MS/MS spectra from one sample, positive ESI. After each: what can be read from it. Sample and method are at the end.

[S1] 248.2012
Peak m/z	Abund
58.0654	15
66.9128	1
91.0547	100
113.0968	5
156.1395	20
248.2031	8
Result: Ion C16H26NO+, likely [M]+ of C16H26NO; structure open. Class: Benzene and substituted derivatives. Confidence 0.86. Retention time: 3.9 min.
Peak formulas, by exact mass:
  58.0654 C3H8N+
  91.0547 C7H7+
  113.0968 C7H13O+
  248.2031 C16H26NO+ precursor
Candidates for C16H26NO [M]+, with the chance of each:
  CC(=O)CCCCC[N+](C)(C)Cc1ccccc1 (in silico) 0.23
  not listed 0.77

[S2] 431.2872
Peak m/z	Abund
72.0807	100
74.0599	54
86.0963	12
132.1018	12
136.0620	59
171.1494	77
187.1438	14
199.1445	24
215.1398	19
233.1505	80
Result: Ion C20H39N4O6+, likely [M+H]+ of C20H38N4O6; structure open. A better scan would help confirm this. Confidence 0.87. Retention time: 3.9 min.
Peak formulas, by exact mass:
  72.0807 C4H10N+
  74.0599 C3H8NO+
  86.0963 C5H12N+
  132.1018 C6H14NO2+
  171.1494 C9H19N2O+
  187.1438 C9H19N2O2+
  199.1445 C10H19N2O2+
  215.1398 C10H19N2O3+

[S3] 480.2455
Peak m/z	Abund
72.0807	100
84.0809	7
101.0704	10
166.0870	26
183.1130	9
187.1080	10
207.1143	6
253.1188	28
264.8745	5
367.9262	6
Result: Ion formula probably C22H34N5O7+. Confidence 0.63. Retention time: 3.7 min.
Peak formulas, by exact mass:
  72.0807 C4H10N+
  84.0809 C5H10N+
  101.0704 C4H9N2O+
  166.0870 C9H12NO2+
  183.1130 C9H15N2O2+
  187.1080 C8H15N2O3+
  253.1188 C12H17N2O4+
Candidates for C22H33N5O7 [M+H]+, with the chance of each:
  CC(C)C(NC(=O)C(N)CCC(N)=O)C(=O)NC(CO)C(=O)NC(Cc1ccccc1)C(=O)O (in silico) 0.12
  not listed 0.88

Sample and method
Source: Burkholderia
Instrument: Orbitrap ID-X
Study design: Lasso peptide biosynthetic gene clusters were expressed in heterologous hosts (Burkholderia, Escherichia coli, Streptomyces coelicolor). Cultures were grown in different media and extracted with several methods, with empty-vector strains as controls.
Method: Orbitrap ID-X LC-MS/MS
Extract: methanol pellet extraction
Title: Non-targeted LC-MS/MS of culture extract of heterologous lasso peptide production strains
Tags: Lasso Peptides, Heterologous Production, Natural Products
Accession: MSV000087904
